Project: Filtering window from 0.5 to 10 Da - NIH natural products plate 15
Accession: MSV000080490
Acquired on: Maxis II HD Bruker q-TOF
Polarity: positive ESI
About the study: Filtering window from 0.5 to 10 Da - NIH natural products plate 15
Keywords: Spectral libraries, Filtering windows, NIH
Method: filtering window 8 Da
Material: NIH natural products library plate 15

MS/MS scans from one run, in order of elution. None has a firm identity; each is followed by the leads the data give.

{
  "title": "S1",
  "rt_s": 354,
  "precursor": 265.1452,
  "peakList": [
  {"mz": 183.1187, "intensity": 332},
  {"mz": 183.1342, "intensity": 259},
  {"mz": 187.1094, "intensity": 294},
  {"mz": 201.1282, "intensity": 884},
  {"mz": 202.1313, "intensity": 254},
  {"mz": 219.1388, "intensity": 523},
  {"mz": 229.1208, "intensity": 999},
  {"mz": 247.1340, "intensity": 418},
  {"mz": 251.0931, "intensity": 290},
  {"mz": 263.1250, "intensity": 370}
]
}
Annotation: The ion is C15H21O4+.

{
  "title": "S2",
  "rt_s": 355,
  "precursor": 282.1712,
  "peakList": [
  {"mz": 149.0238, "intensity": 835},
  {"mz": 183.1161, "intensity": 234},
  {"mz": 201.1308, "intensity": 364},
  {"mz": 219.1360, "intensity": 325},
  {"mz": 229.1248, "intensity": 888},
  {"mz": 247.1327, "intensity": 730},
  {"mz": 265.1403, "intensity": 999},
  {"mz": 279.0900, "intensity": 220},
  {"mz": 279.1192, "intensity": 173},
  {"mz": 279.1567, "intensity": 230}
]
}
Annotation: The ion is C15H24NO4+. Much of the strong signal is not assigned to this ion.

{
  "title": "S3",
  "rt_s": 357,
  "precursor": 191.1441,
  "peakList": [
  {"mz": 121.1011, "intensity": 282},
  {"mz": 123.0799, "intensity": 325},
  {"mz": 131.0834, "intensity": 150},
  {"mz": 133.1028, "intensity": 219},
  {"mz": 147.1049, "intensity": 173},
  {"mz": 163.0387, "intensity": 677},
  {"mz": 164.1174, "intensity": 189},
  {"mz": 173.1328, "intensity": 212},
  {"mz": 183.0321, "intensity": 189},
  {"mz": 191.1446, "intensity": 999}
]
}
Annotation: The ion is C13H19O+.

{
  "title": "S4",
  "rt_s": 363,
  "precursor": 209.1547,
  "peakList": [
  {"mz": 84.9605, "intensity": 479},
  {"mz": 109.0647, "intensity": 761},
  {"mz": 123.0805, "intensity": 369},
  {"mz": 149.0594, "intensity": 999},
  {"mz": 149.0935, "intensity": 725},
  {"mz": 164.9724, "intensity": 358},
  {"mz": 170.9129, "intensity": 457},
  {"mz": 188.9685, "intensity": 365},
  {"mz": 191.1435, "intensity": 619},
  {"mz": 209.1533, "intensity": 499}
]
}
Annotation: The ion is C13H21O2+. Much of the strong signal is not assigned to this ion.

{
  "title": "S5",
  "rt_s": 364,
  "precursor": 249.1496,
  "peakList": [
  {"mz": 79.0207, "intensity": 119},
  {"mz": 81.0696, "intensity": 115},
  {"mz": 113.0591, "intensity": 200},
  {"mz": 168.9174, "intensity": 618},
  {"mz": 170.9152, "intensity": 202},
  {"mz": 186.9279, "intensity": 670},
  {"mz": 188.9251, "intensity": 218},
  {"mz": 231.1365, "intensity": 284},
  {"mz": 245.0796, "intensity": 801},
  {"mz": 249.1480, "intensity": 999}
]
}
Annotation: Ion formula probably C15H21O3+. Much of the strong signal is not assigned to this ion.

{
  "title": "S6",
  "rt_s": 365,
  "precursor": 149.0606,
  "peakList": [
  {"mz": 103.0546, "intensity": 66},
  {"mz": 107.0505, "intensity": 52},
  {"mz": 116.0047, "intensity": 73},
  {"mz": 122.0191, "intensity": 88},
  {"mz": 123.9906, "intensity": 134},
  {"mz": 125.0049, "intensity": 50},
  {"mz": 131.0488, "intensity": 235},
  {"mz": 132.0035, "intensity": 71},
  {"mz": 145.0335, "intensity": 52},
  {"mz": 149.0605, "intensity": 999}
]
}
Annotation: The ion is C9H9O2+.

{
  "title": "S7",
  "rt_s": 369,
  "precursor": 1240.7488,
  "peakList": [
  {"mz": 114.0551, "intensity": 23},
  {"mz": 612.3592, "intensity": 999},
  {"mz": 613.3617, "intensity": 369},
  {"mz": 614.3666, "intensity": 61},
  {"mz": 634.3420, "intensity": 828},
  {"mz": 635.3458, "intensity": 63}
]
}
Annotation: The ion is C58H102N11O18+. This ion alone may not settle the call. Much of the strong signal is not assigned to this ion.

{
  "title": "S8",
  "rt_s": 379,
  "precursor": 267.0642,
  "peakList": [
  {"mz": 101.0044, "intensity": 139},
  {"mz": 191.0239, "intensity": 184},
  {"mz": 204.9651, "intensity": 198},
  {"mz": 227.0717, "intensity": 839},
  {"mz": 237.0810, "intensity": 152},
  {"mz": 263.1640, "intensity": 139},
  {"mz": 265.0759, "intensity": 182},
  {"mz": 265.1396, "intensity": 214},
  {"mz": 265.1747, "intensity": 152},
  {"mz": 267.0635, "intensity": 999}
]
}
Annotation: Ion formula probably C14H12NaO4+.

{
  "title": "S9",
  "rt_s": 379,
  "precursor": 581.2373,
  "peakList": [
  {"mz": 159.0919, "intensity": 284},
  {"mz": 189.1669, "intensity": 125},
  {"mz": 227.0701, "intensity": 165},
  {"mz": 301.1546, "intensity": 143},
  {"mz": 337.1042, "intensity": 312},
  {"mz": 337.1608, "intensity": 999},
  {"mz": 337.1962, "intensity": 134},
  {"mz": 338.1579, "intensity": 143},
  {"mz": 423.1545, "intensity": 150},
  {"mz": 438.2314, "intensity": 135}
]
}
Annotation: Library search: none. Formula: undetermined. Small ions: 159.0919 C10H11N2+.

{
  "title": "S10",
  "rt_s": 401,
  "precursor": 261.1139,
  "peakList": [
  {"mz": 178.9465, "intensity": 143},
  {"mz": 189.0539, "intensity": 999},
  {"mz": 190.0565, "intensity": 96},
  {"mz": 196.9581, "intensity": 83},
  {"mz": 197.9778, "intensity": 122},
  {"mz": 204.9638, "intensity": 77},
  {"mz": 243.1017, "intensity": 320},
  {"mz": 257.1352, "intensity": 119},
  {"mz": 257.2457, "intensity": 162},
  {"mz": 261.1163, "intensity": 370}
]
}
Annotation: Ion C15H17O4+, likely [M+H]+ of C15H16O4; structure open.
Annotated peaks: 243.1017: C15H15O3+; 189.0539: C11H9O3+
Structure candidates, most likely first: Auraptenol, C=C(C)C(O)Cc1c(OC)ccc2ccc(=O)oc12 as [M+H]+, p=0.15; Meranzin, COc1ccc2ccc(=O)oc2c1CC(O)C(C)(C)O as [M+H-H2O]+, p=0.08; Isomeranzin, COc1ccc2ccc(=O)oc2c1CC(=O)C(C)C as [M+H]+, p=0.05; none of these, p=0.72

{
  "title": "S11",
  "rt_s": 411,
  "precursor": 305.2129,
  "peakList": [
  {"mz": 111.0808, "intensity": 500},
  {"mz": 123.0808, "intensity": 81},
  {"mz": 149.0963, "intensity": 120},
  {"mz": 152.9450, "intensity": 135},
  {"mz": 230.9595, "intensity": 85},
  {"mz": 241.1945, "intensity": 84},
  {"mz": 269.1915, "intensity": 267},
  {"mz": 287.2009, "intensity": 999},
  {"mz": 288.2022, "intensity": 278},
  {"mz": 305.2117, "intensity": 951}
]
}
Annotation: Ion formula probably C19H29O3+. This scan alone may not settle the call.
Annotated peaks: 305.2117: C19H29O3+ (precursor); 287.2009: C19H27O2+; 269.1915: C19H25O+; 241.1945: C18H25+; 149.0963: C10H13O+; 123.0808: C8H11O+; 111.0808: C7H11O+

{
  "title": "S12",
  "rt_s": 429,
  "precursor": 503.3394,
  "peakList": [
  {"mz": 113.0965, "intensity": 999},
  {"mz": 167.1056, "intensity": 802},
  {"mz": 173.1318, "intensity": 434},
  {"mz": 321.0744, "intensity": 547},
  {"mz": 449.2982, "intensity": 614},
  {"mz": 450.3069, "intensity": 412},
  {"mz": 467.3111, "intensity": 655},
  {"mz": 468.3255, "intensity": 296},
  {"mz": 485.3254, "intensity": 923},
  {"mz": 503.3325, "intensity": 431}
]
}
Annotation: The ion is C30H47O6+.

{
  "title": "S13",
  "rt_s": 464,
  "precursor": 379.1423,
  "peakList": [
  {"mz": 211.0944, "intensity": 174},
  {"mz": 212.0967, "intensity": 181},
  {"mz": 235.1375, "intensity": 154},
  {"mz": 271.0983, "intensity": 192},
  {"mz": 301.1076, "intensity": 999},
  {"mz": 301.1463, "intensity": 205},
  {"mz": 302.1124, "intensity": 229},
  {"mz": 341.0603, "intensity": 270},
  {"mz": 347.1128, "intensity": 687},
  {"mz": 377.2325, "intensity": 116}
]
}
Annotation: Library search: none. Candidate ion formulas, none certain: C20H19N4O4+ (score 0.14, explains 74%).

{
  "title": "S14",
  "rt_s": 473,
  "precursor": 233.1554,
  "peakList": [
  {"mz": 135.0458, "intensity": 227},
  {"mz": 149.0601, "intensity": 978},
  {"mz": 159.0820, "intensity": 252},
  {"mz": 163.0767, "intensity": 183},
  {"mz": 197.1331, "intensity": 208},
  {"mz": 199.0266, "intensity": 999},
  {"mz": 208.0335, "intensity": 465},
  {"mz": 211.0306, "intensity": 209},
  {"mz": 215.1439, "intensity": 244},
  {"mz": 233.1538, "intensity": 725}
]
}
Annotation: Ion formula probably C15H21O2+.

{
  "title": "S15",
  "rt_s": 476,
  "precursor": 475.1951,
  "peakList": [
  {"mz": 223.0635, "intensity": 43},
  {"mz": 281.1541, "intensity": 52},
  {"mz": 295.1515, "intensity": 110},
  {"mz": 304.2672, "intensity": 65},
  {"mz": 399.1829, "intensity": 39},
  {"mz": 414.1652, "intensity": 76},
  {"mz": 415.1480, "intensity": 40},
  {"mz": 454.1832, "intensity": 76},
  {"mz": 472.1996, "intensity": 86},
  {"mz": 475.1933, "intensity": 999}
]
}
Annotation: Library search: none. Formula: undetermined.

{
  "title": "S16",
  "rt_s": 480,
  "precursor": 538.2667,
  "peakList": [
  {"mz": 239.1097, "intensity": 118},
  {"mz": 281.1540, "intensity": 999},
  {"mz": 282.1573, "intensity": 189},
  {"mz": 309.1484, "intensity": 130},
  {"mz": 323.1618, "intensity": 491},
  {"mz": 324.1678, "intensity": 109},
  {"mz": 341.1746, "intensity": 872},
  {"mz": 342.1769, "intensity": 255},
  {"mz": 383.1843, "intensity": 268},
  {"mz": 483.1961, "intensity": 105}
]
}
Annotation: Likely COC(=O)C1(C)C(OC(C)=O)CC(OC(C)=O)C2(C)c3c(O)cc(C(C)C)cc3C(O)C(OC(C)=O)C12 (C27H36O10, [M+NH4]+). Class: Steroids and steroid derivatives.
Annotated peaks: 341.1746: C21H25O4+; 281.1540: C19H21O2+
Structure candidates for C27H36O10 [M+NH4]+, most likely first: COC(=O)C1(C)C(OC(C)=O)CC(OC(C)=O)C2(C)c3c(O)cc(C(C)C)cc3C(O)C(OC(C)=O)C12, p=0.84; none of these, p=0.16

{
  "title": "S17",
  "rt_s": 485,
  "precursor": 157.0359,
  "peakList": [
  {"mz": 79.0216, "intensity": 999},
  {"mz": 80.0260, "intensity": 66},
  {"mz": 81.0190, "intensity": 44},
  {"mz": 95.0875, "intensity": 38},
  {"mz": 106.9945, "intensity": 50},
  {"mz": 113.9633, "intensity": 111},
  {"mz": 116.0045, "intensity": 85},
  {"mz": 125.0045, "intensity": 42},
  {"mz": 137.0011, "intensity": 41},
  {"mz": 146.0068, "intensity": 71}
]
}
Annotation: The ion is C4H13O2S2+. This scan alone may not settle the call.
Annotated peaks: 79.0216: C2H7OS+

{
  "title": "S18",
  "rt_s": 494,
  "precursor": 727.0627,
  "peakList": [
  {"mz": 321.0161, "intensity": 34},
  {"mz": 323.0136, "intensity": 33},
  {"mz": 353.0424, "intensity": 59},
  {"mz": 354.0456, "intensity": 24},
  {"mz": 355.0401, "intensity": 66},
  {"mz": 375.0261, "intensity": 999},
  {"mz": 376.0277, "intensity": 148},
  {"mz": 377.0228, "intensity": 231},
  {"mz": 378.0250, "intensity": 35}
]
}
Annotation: Ion C32H26Cl2NaO14+, likely [2M+Na]+ of C16H13ClO7; structure open. This ion alone may not settle the call.

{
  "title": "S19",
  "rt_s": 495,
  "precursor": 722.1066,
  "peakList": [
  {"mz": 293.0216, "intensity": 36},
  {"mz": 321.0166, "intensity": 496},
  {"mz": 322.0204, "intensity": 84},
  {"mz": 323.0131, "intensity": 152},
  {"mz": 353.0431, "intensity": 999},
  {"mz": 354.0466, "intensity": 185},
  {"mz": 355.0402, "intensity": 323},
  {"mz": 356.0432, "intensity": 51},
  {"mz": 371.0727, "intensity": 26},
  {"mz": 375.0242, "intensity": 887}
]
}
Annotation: Ion C32H30Cl2NO14+, likely [2M+NH4]+ of C16H13ClO7; structure open. This ion alone may not settle the call.
Annotated peaks: 375.0242: C12H17Cl2O9+

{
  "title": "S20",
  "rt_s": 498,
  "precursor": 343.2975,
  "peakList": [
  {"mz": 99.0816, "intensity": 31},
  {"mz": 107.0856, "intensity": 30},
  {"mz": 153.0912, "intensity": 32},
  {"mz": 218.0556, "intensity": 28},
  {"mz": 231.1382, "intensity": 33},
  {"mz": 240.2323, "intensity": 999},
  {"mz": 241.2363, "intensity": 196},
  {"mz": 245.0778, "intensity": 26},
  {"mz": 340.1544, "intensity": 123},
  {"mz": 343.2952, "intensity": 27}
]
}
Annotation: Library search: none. Candidate ion formulas, none certain: C19H39N2O3+ (score 0.26, explains 38%).

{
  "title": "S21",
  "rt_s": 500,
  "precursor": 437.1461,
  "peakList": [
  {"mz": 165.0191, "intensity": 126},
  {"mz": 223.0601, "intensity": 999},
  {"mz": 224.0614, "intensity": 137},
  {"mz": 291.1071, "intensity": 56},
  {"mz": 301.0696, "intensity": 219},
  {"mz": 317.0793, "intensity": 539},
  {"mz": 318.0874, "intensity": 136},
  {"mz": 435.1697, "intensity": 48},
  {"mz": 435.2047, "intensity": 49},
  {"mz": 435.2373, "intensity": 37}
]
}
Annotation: Ion C21H25O10+, likely [M+H]+ of C21H24O10; structure open.
Annotated peaks: 318.0874: C20H14O4+•; 301.0696: C16H13O6+; 291.1071: C12H19O8+; 223.0601: C11H11O5+; 165.0191: C8H5O4+

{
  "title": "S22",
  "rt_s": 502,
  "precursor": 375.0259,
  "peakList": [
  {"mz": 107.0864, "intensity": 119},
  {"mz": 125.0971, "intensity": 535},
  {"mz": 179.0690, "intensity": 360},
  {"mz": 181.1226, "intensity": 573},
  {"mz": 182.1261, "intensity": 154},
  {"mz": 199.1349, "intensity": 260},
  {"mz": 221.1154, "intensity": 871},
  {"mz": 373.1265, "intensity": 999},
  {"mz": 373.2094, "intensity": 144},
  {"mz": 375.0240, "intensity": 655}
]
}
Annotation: The ion is C16H13ClNaO7+. This ion alone may not settle the call. Much of the strong signal is not assigned to this ion.

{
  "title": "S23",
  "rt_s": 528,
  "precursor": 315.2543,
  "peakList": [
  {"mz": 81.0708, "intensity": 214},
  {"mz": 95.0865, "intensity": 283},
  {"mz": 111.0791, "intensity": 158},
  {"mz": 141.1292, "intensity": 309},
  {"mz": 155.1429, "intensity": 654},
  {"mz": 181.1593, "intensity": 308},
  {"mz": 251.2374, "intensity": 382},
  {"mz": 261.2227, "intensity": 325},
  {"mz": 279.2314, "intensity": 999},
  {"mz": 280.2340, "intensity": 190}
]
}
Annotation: Tentatively 11-hydroxy-11-(3-pentyloxiran-2-yl)undecanoic acid, CCCCCC1OC1C(O)CCCCCCCCCC(=O)O or a related isomer (C18H34O4, [M+H]+).
Annotated peaks: 279.2314: C18H31O2+; 261.2227: C18H29O+; 251.2374: C17H31O+; 181.1593: C12H21O+; 155.1429: C10H19O+; 95.0865: C7H11+; 81.0708: C6H9+
Structure candidates for C18H34O4 [M+H]+, most likely first: 8-hydroxy-8-(3-octyloxiran-2-yl)octanoic acid, CCCCCCCCC1OC1C(O)CCCCCCC(=O)O, p=0.10; 7-[3-(1-hydroxynonyl)oxiran-2-yl]heptanoic acid, CCCCCCCCC(O)C1OC1CCCCCCC(=O)O, p=0.06; 5-[5-(1-hydroxynonyl)oxolan-2-yl]pentanoic acid, CCCCCCCCC(O)C1CCC(CCCCC(=O)O)O1, p=0.06; 11-hydroxy-11-(3-pentyloxiran-2-yl)undecanoic acid, CCCCCC1OC1C(O)CCCCCCCCCC(=O)O, p=0.05; none of these, p=0.73

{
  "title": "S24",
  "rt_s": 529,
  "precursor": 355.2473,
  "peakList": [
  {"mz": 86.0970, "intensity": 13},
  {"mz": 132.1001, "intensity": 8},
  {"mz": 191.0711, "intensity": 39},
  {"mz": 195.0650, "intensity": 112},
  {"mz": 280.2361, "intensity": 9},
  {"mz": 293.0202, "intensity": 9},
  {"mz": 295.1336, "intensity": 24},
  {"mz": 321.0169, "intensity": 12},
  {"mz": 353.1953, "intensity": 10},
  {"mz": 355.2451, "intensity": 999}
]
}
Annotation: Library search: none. Formula: undetermined. Small ions: 86.0970 C5H12N+.

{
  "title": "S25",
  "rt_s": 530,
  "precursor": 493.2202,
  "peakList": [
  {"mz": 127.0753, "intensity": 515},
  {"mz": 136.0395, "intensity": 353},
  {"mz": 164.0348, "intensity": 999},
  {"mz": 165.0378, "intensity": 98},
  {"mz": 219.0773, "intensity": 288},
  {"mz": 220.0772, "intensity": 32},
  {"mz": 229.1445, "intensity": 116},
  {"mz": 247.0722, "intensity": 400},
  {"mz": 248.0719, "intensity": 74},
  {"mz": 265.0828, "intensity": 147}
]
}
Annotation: Ion C24H33N2O9+, likely [M+H]+ of C24H32N2O9; structure open. Class: Benzene and substituted derivatives.
Annotated peaks: 265.0828: C12H13N2O5+; 248.0719: C16H10NO2+; 247.0722: C12H11N2O4+; 229.1445: C12H21O4+; 219.0773: C11H11N2O3+; 164.0348: C8H6NO3+; 136.0395: C7H6NO2+; 127.0753: C7H11O2+
Structure candidates for C24H32N2O9 [M+H]+, most likely first: CC=C(NC(=O)c1cccc(NC=O)c1O)C(=O)OC(C)C(OC(=O)C(C)CC)C(CC)C(=O)O, p=0.21; Antimycin A5b, CCC1C(=O)OC(C)C(NC(=O)c2cccc(NC=O)c2O)C(=O)OC(C)C1OC(=O)CC(C)C, p=0.04; none of these, p=0.75

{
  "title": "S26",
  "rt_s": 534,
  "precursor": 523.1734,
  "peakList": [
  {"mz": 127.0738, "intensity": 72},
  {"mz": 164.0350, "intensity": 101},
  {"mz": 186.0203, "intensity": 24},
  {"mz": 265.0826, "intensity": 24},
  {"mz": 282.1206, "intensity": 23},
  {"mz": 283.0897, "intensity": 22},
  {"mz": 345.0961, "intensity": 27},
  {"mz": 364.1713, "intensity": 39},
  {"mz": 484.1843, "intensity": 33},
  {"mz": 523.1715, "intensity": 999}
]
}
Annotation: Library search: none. Candidate ion formulas, none certain: C22H32N2NaO9S+ (score 0.09, explains 90%).

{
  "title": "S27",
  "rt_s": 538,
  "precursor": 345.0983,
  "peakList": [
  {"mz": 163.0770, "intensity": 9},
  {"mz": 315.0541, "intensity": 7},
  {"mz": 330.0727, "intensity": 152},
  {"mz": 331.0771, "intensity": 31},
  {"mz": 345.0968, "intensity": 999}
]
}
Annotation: Tentatively Eupatilin, COc1ccc(-c2cc(=O)c3c(O)c(OC)c(O)cc3o2)cc1OC or a related isomer (C18H16O7, [M+H]+).
Annotated peaks: 345.0968: C18H17O7+ (precursor); 330.0727: C17H14O7+•

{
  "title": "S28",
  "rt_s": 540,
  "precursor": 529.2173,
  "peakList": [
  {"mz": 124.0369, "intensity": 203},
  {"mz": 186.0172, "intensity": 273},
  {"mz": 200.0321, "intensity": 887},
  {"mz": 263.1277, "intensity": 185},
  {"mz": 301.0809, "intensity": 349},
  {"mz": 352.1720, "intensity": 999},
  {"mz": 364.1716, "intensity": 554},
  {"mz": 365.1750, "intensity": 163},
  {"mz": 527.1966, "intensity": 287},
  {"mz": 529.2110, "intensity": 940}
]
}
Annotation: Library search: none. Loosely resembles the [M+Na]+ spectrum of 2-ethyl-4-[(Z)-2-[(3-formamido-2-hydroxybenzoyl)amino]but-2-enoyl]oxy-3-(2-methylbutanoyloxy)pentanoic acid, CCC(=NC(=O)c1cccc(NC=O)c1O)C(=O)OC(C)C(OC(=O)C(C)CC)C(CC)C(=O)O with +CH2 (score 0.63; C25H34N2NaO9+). Candidate ion formulas, none certain: C25H34N2NaO9+ (score 0.10, explains 92%).

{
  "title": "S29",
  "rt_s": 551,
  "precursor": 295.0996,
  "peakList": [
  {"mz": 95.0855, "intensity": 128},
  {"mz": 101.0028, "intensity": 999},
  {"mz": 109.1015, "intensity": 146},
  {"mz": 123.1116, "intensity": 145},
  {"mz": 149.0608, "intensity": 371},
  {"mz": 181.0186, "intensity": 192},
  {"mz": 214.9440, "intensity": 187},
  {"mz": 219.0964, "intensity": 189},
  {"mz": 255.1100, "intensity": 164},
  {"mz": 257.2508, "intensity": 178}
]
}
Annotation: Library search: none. Formula: undetermined. Small ions: 109.1015 C8H13+, 95.0855 C7H11+.

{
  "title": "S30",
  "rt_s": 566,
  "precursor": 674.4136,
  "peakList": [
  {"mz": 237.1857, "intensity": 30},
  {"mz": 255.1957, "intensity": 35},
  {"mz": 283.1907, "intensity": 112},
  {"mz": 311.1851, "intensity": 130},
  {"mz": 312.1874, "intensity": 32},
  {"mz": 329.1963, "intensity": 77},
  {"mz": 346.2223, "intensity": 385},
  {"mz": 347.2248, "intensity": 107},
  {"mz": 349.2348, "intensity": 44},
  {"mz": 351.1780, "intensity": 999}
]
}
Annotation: Ion formula probably C34H60NO12+. This ion alone may not settle the call.

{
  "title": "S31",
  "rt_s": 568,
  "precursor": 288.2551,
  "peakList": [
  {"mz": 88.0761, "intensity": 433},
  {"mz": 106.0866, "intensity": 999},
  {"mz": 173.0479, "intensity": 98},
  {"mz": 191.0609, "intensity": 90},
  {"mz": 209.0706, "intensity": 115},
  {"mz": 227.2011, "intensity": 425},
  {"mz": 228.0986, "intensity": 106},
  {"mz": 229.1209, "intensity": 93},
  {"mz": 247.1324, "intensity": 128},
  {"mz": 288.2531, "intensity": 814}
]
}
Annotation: Tentatively Lauryl diethanolamide, CCCCCCCCCCCC(=O)N(CCO)CCO or a related isomer (C16H33NO3, [M+H]+). Class: Fatty Acyls.
Annotated peaks: 288.2531: C16H34NO3+ (precursor); 227.2011: C14H27O2+; 106.0866: C4H12NO2+; 88.0761: C4H10NO+
Structure candidates for C16H33NO3 [M+H]+, most likely first: Lauryl diethanolamide, CCCCCCCCCCCC(=O)N(CCO)CCO, p=0.58; none of these, p=0.42

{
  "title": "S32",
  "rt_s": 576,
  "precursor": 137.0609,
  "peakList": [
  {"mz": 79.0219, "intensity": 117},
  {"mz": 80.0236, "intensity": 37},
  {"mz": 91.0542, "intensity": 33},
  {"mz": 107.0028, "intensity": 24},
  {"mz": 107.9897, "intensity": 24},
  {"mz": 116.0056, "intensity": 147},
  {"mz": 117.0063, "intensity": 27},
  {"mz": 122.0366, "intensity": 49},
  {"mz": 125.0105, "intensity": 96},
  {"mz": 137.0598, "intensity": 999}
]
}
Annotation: Ion formula probably C8H9O2+. The call may need more than this one scan.

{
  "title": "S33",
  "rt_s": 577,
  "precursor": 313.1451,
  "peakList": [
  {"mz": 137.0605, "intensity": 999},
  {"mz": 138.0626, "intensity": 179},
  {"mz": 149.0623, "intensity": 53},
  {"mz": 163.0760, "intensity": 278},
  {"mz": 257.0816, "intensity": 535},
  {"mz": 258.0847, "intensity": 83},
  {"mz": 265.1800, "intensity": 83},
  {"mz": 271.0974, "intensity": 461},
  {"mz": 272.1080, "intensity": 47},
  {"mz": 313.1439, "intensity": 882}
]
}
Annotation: Ion C19H21O4+, likely [M+H]+ of C19H20O4; structure open.
Annotated peaks: 313.1439: C19H21O4+ (precursor); 271.0974: C16H15O4+; 257.0816: C15H13O4+; 163.0760: C10H11O2+; 137.0605: C8H9O2+

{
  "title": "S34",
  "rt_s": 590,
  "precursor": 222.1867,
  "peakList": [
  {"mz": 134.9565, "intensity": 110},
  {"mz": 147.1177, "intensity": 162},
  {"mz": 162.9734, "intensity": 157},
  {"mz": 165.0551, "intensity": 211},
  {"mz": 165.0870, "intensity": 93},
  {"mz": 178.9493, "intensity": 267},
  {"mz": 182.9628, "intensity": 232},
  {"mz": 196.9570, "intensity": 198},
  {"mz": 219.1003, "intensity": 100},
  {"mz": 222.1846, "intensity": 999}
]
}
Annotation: Ion formula probably C14H24NO+.
